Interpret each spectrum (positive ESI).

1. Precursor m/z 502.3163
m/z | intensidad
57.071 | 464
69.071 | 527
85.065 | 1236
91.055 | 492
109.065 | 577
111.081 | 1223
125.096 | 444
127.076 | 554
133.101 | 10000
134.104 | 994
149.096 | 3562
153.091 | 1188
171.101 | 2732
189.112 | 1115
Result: Likely CCCc1ccc(C2OC(C(O)CO)C3OC(c4ccc(CCC)cc4)OC(CCC)C3O2)cc1 (C29H40O6, [M+NH4]+). Class: Benzene and substituted derivatives. Observed at 436 s.
Annotated peaks: 57.071 = C4H9+ | 69.071 = C5H9+ | 85.065 = C5H9O+ | 91.055 = C7H7+ benzyl/tropylium | 109.065 = C7H9O+ | 111.081 = C7H11O+ | 125.096 = C8H13O+ | 127.076 = C7H11O2+ | 133.101 = C10H13+ | 149.096 = C10H13O+ | 153.091 = C9H13O2+ | 171.101 = C9H15O3+ | 189.112 = C9H17O4+
Ranked candidates for C29H40O6 [M+NH4]+: CCCc1ccc(C2OC(C(O)CO)C3OC(c4ccc(CCC)cc4)OC(CCC)C3O2)cc1: 0.81 | not listed: 0.19

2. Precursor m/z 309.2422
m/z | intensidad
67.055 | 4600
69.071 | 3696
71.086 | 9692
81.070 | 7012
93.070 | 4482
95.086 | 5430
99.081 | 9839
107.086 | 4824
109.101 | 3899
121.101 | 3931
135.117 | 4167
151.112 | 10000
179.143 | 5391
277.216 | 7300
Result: Probably FA 18:3;O methyl ester, C19H32O3, as [M+H]+. Observed at 438 s.
Annotated peaks: 67.055 = C5H7+ | 69.071 = C5H9+ | 71.086 = C5H11+ | 81.070 = C6H9+ | 93.070 = C7H9+ | 95.086 = C7H11+ | 99.081 = C6H11O+ | 107.086 = C8H11+ | 109.101 = C8H13+ | 121.101 = C9H13+ (C10H20O3 lost) | 135.117 = C10H15+ (C9H18O3 lost) | 151.112 = C10H15O+ (C9H18O2 lost) | 179.143 = C12H19O+ (C7H14O2 lost) | 277.216 = C18H29O2+ (CH4O lost)

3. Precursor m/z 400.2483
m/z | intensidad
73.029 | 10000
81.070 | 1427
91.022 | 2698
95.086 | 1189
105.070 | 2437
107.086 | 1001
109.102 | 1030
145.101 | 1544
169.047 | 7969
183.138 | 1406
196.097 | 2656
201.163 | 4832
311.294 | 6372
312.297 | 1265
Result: Best ion formula, uncertain: C24H34NO4+. Observed at 438 s.
Annotated peaks: 73.029 = C3H5O2+ | 81.070 = C6H9+ | 95.086 = C7H11+ | 105.070 = C8H9+ | 107.086 = C8H11+ | 109.102 = C8H13+ | 145.101 = C11H13+ | 183.138 = C11H19O2+ | 196.097 = C10H14NO3+ | 201.163 = C15H21+ (C9H13NO4 lost)

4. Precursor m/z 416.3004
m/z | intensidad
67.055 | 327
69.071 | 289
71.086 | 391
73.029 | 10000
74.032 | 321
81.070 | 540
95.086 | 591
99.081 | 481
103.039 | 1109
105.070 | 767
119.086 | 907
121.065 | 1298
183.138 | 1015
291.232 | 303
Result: Likely formula C22H38O6 ([M+NH4]+, ion C22H42NO6+). Observed at 438 s.
Annotated peaks: 73.029 = C3H5O2+ | 81.070 = C6H9+ | 95.086 = C7H11+ | 99.081 = C6H11O+ | 103.039 = C4H7O3+ | 105.070 = C8H9+ | 119.086 = C9H11+ | 121.065 = C8H9O+ | 183.138 = C11H19O2+

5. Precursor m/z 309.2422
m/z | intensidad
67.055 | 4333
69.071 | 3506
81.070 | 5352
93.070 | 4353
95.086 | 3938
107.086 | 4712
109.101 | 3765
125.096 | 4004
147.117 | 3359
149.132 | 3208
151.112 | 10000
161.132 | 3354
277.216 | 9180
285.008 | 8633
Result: Probably FA 18:3;O methyl ester, C19H32O3, as [M+H]+. Observed at 442 s.
Annotated peaks: 67.055 = C5H7+ | 69.071 = C5H9+ | 81.070 = C6H9+ | 93.070 = C7H9+ | 95.086 = C7H11+ | 107.086 = C8H11+ | 109.101 = C8H13+ | 125.096 = C8H13O+ (C11H20O2 lost) | 147.117 = C11H15+ (C8H18O3 lost) | 149.132 = C11H17+ (C8H16O3 lost) | 151.112 = C10H15O+ (C9H18O2 lost) | 161.132 = C12H17+ (C7H16O3 lost)

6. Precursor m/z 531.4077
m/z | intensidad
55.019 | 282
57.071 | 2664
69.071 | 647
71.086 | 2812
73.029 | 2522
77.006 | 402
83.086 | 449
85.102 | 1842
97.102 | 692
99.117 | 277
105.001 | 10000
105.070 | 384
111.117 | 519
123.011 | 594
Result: Likely CCCCCCCCCCCCOC(=O)CCSCCC(=O)OCCCCCCC(O)CCCCC or a close isomer (C30H58O5S, [M+H]+). Observed at 447 s.
Annotated peaks: 57.071 = C4H9+ | 69.071 = C5H9+ | 71.086 = C5H11+ | 73.029 = C3H5O2+ | 77.006 = C2H5OS+ | 83.086 = C6H11+ | 85.102 = C6H13+ | 97.102 = C7H13+ | 105.001 = C3H5O2S+ | 111.117 = C8H15+ | 123.011 = C3H7O3S+
Ranked candidates for C30H58O5S [M+H]+: Didodecyl 3,3'-sulphinylbispropionate, CCCCCCCCCCCCOC(=O)CC[S+]([O-])CCC(=O)OCCCCCCCCCCCC: 0.30 | CCCCCCCCCCCCOC(=O)CCSCCC(=O)OCCCCCCC(O)CCCCC: 0.05 | CCCCCCCCCCCCOC(=O)CCSCC(O)C(=O)OCCCCCCCCCCCC: 0.04 | CC(C)CCCCCCCCCOC(=O)CC[S+]([O-])CCC(=O)OCCCCCCCCCC(C)C (in silico): 0.03 | CCCCCCCCCCCCOC(=O)CCSCCC(=O)OCCCCCCCCCCCCO (in silico): 0.03 | not listed: 0.55

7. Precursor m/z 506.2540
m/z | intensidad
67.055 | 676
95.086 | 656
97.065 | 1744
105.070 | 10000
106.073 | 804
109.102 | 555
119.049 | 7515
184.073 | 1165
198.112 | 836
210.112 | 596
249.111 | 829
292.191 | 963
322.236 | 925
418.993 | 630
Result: Likely formula C30H32O6 ([M+NH4]+, ion C30H36NO6+). This scan alone may not settle the call. Observed at 448 s.
Annotated peaks: 67.055 = C5H7+ | 95.086 = C7H11+ | 97.065 = C6H9O+ | 105.070 = C8H9+ | 109.102 = C8H13+ | 119.049 = C8H7O+ | 184.073 = C9H12O4+• | 198.112 = C10H16NO3+ | 210.112 = C11H16NO3+ | 292.191 = C17H26NO3+
Ranked candidates for C30H32O6 [M+NH4]+: Cc1ccc(C2OCC(C3OC(c4ccc(C)cc4)OC4COC(c5ccc(C)cc5)OC43)O2)cc1: 0.14 | not listed: 0.86

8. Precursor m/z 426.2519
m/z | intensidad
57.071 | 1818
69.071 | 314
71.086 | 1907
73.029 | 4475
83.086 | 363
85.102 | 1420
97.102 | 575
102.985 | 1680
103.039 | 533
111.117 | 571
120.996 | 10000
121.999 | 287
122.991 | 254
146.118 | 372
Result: By mass alone: 111.117 C8H15+, 103.039 C4H7O3+, 97.102 C7H13+, 85.102 C6H13+. No confident formula. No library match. Observed at 449 s.

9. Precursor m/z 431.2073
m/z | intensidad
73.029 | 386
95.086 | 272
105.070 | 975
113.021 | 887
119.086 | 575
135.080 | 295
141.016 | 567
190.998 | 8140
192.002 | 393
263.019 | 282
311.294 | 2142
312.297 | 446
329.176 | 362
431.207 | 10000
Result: By mass alone: 119.086 C9H11+, 105.070 C8H9+. Ranked ion formulas (unconfirmed): C19H36NaO7S+ (score 0.10, explains 65%). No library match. Observed at 449 s.

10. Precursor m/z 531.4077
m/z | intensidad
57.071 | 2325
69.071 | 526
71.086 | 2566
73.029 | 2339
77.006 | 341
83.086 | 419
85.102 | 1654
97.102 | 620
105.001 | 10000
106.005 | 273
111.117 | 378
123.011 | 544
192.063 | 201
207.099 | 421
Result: Likely CCCCCCCCCCCCOC(=O)CCSCCC(=O)OCCCCCCC(O)CCCCC or a close isomer (C30H58O5S, [M+H]+). Observed at 451 s.
Annotated peaks: 57.071 = C4H9+ | 69.071 = C5H9+ | 71.086 = C5H11+ | 73.029 = C3H5O2+ | 83.086 = C6H11+ | 85.102 = C6H13+ | 97.102 = C7H13+ | 105.001 = C3H5O2S+ | 123.011 = C3H7O3S+
Ranked candidates for C30H58O5S [M+H]+: Didodecyl 3,3'-sulphinylbispropionate, CCCCCCCCCCCCOC(=O)CC[S+]([O-])CCC(=O)OCCCCCCCCCCCC: 0.30 | CCCCCCCCCCCCOC(=O)CCSCCC(=O)OCCCCCCC(O)CCCCC: 0.05 | CCCCCCCCCCCCOC(=O)CCSCC(O)C(=O)OCCCCCCCCCCCC: 0.04 | CC(C)CCCCCCCCCOC(=O)CC[S+]([O-])CCC(=O)OCCCCCCCCCC(C)C (in silico): 0.03 | CCCCCCCCCCCCOC(=O)CCSCCC(=O)OCCCCCCCCCCCCO (in silico): 0.03 | not listed: 0.55

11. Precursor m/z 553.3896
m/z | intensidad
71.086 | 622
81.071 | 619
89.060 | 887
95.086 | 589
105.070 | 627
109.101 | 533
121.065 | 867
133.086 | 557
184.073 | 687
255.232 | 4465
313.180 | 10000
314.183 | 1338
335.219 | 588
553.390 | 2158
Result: Ion formula C30H58NaO5S+; adduct and structure open. Another ion of the same compound would help confirm this. Observed at 451 s.

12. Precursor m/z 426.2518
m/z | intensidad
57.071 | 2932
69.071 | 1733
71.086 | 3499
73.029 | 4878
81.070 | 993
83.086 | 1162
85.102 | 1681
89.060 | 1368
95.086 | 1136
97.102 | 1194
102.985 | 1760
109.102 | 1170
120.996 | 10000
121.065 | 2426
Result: By mass alone: 121.065 C8H9O+, 109.102 C8H13+, 97.102 C7H13+, 95.086 C7H11+, 89.060 C4H9O2+, 85.102 C6H13+, 83.086 C6H11+, 81.070 C6H9+. No confident formula. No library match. Observed at 453 s.

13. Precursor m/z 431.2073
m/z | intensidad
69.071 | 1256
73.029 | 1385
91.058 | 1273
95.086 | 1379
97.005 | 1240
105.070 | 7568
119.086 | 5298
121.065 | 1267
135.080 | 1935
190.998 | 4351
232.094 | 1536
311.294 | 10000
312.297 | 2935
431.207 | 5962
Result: By mass alone: 135.080 C9H11O+, 121.065 C8H9O+, 119.086 C9H11+, 105.070 C8H9+, 95.086 C7H11+, 69.071 C5H9+. No confident formula. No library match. Observed at 453 s.

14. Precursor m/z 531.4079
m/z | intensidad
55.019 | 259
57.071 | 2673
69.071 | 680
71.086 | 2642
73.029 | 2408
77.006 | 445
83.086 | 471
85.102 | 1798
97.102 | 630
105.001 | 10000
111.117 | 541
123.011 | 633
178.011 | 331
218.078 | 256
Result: Likely CCCCCCCCCCCCOC(=O)CCSCCC(=O)OCCCCCCC(O)CCCCC or a close isomer (C30H58O5S, [M+H]+). Observed at 455 s.
Annotated peaks: 57.071 = C4H9+ | 69.071 = C5H9+ | 71.086 = C5H11+ | 73.029 = C3H5O2+ | 77.006 = C2H5OS+ | 83.086 = C6H11+ | 85.102 = C6H13+ | 97.102 = C7H13+ | 105.001 = C3H5O2S+ | 111.117 = C8H15+ | 123.011 = C3H7O3S+
Ranked candidates for C30H58O5S [M+H]+: Didodecyl 3,3'-sulphinylbispropionate, CCCCCCCCCCCCOC(=O)CC[S+]([O-])CCC(=O)OCCCCCCCCCCCC: 0.30 | CCCCCCCCCCCCOC(=O)CCSCCC(=O)OCCCCCCC(O)CCCCC: 0.05 | CCCCCCCCCCCCOC(=O)CCSCC(O)C(=O)OCCCCCCCCCCCC: 0.04 | CC(C)CCCCCCCCCOC(=O)CC[S+]([O-])CCC(=O)OCCCCCCCCCC(C)C (in silico): 0.03 | CCCCCCCCCCCCOC(=O)CCSCCC(=O)OCCCCCCCCCCCCO (in silico): 0.03 | not listed: 0.55

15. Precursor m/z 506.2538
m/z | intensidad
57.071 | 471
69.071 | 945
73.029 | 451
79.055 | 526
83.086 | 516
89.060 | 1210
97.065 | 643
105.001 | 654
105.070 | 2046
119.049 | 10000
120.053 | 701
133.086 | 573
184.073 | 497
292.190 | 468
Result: Ranked ion formulas (unconfirmed): C30H36NO6+ (score 0.56, explains 67%). Assuming C30H36NO6+: peaks explained: 292.190 C17H26NO3+, 119.049 C8H7O+, 105.070 C8H9+, 97.065 C6H9O+, 83.086 C6H11+, 79.055 C6H7+, 73.029 C3H5O2+, 69.071 C5H9+, 57.071 C4H9+. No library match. Observed at 455 s.

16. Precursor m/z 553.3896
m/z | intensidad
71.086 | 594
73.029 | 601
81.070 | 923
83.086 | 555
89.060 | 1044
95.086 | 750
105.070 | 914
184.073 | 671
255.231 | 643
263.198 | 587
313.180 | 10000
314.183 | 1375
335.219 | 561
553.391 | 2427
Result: Ion formula C30H58NaO5S+; adduct and structure open. Another ion of the same compound would help confirm this. Observed at 457 s.

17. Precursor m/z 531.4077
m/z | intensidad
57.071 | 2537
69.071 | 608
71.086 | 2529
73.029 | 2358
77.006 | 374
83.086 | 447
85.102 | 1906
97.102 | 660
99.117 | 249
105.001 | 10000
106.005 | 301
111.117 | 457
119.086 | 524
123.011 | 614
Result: Likely CCCCCCCCCCCCOC(=O)CCSCCC(=O)OCCCCCCC(O)CCCCC or a close isomer (C30H58O5S, [M+H]+). Observed at 459 s.
Annotated peaks: 57.071 = C4H9+ | 69.071 = C5H9+ | 71.086 = C5H11+ | 73.029 = C3H5O2+ | 83.086 = C6H11+ | 85.102 = C6H13+ | 97.102 = C7H13+ | 105.001 = C3H5O2S+ | 111.117 = C8H15+ | 119.086 = C9H11+ | 123.011 = C3H7O3S+
Ranked candidates for C30H58O5S [M+H]+: Didodecyl 3,3'-sulphinylbispropionate, CCCCCCCCCCCCOC(=O)CC[S+]([O-])CCC(=O)OCCCCCCCCCCCC: 0.30 | CCCCCCCCCCCCOC(=O)CCSCCC(=O)OCCCCCCC(O)CCCCC: 0.05 | CCCCCCCCCCCCOC(=O)CCSCC(O)C(=O)OCCCCCCCCCCCC: 0.04 | CC(C)CCCCCCCCCOC(=O)CC[S+]([O-])CCC(=O)OCCCCCCCCCC(C)C (in silico): 0.03 | CCCCCCCCCCCCOC(=O)CCSCCC(=O)OCCCCCCCCCCCCO (in silico): 0.03 | not listed: 0.55

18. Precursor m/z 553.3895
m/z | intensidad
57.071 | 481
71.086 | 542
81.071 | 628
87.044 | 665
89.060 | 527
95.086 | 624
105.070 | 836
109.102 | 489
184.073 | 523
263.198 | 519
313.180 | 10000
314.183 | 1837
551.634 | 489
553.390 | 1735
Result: Ion formula C30H58NaO5S+; adduct and structure open. Another ion of the same compound would help confirm this. Observed at 461 s.

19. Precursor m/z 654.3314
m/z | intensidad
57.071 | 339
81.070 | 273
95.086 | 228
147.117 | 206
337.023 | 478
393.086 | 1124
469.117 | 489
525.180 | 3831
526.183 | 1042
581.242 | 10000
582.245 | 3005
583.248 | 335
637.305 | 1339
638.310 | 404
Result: Best ion formula, uncertain: C33H54NO8P2+. The call may need more than this one scan. Observed at 463 s.
Annotated peaks: 581.242 = C29H43O8P2+ (C4H11N lost) | 637.305 = C33H51O8P2+ (NH3 lost)
Ranked candidates for C33H50O8P2 [M+NH4]+: CC(C)(C)c1ccc(OP2(=O)OCC3(CO2)COP(=O)(Oc2ccc(C(C)(C)C)cc2C(C)(C)C)OC3)c(C(C)(C)C)c1: 0.34 | not listed: 0.66

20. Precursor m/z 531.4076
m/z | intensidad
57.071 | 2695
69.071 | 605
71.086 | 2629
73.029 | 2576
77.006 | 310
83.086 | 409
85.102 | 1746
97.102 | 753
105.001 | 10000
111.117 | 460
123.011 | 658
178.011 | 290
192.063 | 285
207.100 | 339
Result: Likely CCCCCCCCCCCCOC(=O)CCSCCC(=O)OCCCCCCC(O)CCCCC or a close isomer (C30H58O5S, [M+H]+). Class: Carboxylic acids and derivatives. Observed at 463 s.
Annotated peaks: 57.071 = C4H9+ | 69.071 = C5H9+ | 71.086 = C5H11+ | 73.029 = C3H5O2+ | 83.086 = C6H11+ | 85.102 = C6H13+ | 97.102 = C7H13+ | 105.001 = C3H5O2S+ | 111.117 = C8H15+ | 123.011 = C3H7O3S+
Ranked candidates for C30H58O5S [M+H]+: Didodecyl 3,3'-sulphinylbispropionate, CCCCCCCCCCCCOC(=O)CC[S+]([O-])CCC(=O)OCCCCCCCCCCCC: 0.30 | CCCCCCCCCCCCOC(=O)CCSCCC(=O)OCCCCCCC(O)CCCCC: 0.05 | CCCCCCCCCCCCOC(=O)CCSCC(O)C(=O)OCCCCCCCCCCCC: 0.04 | CC(C)CCCCCCCCCOC(=O)CC[S+]([O-])CCC(=O)OCCCCCCCCCC(C)C (in silico): 0.03 | CCCCCCCCCCCCOC(=O)CCSCCC(=O)OCCCCCCCCCCCCO (in silico): 0.03 | not listed: 0.55

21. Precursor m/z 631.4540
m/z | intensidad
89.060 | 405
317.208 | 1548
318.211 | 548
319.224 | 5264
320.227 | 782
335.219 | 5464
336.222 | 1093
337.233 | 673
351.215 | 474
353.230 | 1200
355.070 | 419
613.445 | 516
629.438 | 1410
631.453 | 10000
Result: Likely formula C36H64O7 ([M+Na]+, ion C36H64NaO7+). Observed at 465 s.

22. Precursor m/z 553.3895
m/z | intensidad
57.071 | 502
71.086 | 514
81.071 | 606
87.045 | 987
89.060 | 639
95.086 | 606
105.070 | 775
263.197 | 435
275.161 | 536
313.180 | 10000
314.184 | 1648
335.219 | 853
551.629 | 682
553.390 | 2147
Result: Ion formula C30H58NaO5S+; adduct and structure open. Another ion of the same compound would help confirm this. Observed at 465 s.

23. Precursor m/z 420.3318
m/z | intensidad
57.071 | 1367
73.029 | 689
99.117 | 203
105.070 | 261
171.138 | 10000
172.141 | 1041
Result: Likely Triethylene glycol bis(2-ethylhexanoate), CCCCC(CC)C(=O)OCCOCCOCCOC(=O)C(CC)CCCC (C22H42O6, [M+NH4]+). Observed at 465 s.
Annotated peaks: 57.071 = C4H9+ from *CCCC | 73.029 = C3H5O2+ | 171.138 = C10H19O2+ from *CCOC(=O)C(CC)CCCC
Ranked candidates for C22H42O6 [M+NH4]+: Triethylene glycol bis(2-ethylhexanoate), CCCCC(CC)C(=O)OCCOCCOCCOC(=O)C(CC)CCCC: 0.86 | not listed: 0.14

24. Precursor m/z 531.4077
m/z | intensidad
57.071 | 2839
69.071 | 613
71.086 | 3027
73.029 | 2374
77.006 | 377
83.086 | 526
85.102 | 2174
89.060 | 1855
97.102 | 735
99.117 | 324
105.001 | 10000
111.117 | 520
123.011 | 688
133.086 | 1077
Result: Likely CCCCCCCCCCCCOC(=O)CCSCCC(=O)OCCCCCCC(O)CCCCC or a close isomer (C30H58O5S, [M+H]+). Observed at 467 s.
Annotated peaks: 57.071 = C4H9+ | 69.071 = C5H9+ | 71.086 = C5H11+ | 73.029 = C3H5O2+ | 83.086 = C6H11+ | 85.102 = C6H13+ | 97.102 = C7H13+ | 105.001 = C3H5O2S+ | 111.117 = C8H15+ | 123.011 = C3H7O3S+
Ranked candidates for C30H58O5S [M+H]+: Didodecyl 3,3'-sulphinylbispropionate, CCCCCCCCCCCCOC(=O)CC[S+]([O-])CCC(=O)OCCCCCCCCCCCC: 0.30 | CCCCCCCCCCCCOC(=O)CCSCCC(=O)OCCCCCCC(O)CCCCC: 0.05 | CCCCCCCCCCCCOC(=O)CCSCC(O)C(=O)OCCCCCCCCCCCC: 0.04 | CC(C)CCCCCCCCCOC(=O)CC[S+]([O-])CCC(=O)OCCCCCCCCCC(C)C (in silico): 0.03 | CCCCCCCCCCCCOC(=O)CCSCCC(=O)OCCCCCCCCCCCCO (in silico): 0.03 | not listed: 0.55

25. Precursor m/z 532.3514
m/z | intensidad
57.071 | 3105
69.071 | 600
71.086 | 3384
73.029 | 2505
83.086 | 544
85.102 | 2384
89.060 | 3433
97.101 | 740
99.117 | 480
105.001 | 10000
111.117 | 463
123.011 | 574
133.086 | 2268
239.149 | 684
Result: Best ion formula, uncertain: C24H54NO9S+. The call may need more than this one scan. Observed at 469 s.
Annotated peaks: 57.071 = C4H9+ | 69.071 = C5H9+ | 71.086 = C5H11+ | 73.029 = C3H5O2+ | 83.086 = C6H11+ | 85.102 = C6H13+ | 89.060 = C4H9O2+ | 97.101 = C7H13+ | 99.117 = C7H15+ | 105.001 = C3H5O2S+ | 111.117 = C8H15+ | 123.011 = C3H7O3S+ | 133.086 = C6H13O3+ | 239.149 = C10H23O6+
Ranked candidates for C24H50O9S [M+NH4]+: CCCCCCCCCCCCCCOCCOCCOCCOCCOCCOS(=O)(=O)O: 0.30 | not listed: 0.70

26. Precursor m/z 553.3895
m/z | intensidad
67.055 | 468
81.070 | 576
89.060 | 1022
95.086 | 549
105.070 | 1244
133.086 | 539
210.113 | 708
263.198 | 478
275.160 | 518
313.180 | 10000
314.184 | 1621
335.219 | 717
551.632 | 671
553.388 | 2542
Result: Ion formula C30H58NaO5S+; adduct and structure open. Another ion of the same compound would help confirm this. Observed at 473 s.

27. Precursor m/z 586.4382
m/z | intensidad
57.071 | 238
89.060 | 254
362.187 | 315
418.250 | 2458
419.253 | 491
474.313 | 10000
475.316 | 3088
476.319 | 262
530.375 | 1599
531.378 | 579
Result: Best ion formula, uncertain: C36H61NO3P+. Observed at 476 s.

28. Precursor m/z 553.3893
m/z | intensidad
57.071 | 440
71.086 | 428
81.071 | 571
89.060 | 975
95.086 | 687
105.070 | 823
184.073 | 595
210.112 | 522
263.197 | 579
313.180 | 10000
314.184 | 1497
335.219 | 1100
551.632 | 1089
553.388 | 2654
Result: Ion formula C30H58NaO5S+; adduct and structure open. Another ion of the same compound would help confirm this. Observed at 476 s.

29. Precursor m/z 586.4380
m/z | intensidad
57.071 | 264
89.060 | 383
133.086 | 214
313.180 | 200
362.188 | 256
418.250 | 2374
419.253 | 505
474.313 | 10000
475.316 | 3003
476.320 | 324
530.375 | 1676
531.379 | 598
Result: Best ion formula, uncertain: C36H61NO3P+. Observed at 480 s.

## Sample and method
The study covers: Alternaria sp. CIGOM4, Penicillium echinulatum CONTIG4, Biatriospora sp. CIGOM2, Penicillium sp. CIGOM10
Mass spectrometer: Q Exactive Plus
Sample: extract: methanol-chloroform 1:1, defatted with hexane; material: fungal solid rice culture extract
Study: SELECTED DEEP SEA SEDIMENT FUNGI CIGOM 20211012
Accession: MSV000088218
